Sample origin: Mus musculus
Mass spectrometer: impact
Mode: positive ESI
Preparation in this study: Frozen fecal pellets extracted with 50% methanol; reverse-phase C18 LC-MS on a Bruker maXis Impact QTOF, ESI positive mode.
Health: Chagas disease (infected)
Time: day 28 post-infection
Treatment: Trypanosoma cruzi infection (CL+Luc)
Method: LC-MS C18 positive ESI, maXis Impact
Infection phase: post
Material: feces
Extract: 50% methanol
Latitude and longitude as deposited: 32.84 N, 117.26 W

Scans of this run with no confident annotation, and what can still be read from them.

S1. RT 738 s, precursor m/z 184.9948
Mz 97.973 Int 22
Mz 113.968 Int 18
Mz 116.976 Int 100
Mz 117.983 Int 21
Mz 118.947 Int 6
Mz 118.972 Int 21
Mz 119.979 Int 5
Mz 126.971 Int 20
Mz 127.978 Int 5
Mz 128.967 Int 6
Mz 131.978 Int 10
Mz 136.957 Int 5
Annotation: Reads as inorganic or metal-containing ion.

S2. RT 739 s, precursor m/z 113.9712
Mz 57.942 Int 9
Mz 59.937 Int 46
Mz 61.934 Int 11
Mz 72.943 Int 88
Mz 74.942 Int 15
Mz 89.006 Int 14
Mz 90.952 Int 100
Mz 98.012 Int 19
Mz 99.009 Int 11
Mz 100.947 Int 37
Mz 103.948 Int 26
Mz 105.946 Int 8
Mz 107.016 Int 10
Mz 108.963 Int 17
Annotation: Reads as inorganic or metal-containing ion.

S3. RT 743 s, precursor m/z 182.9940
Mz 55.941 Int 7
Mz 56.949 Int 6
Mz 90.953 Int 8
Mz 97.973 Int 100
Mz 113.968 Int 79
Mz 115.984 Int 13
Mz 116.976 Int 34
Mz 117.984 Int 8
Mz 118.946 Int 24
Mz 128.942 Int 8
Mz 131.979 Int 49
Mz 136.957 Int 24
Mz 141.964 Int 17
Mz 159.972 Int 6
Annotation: Reads as inorganic or metal-containing ion.

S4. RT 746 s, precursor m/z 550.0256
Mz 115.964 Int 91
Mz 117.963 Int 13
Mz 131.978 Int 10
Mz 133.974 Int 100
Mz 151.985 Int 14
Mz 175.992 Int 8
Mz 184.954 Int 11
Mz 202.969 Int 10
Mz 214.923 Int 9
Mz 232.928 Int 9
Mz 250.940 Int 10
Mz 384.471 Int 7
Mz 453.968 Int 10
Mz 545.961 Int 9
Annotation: Reads as inorganic or metal-containing ion. A better scan would help confirm this.

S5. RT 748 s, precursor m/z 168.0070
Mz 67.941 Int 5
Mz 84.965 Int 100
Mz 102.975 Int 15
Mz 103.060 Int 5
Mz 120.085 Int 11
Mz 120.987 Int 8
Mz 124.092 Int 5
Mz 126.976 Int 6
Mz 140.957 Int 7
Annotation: Reads as inorganic or metal-containing ion.
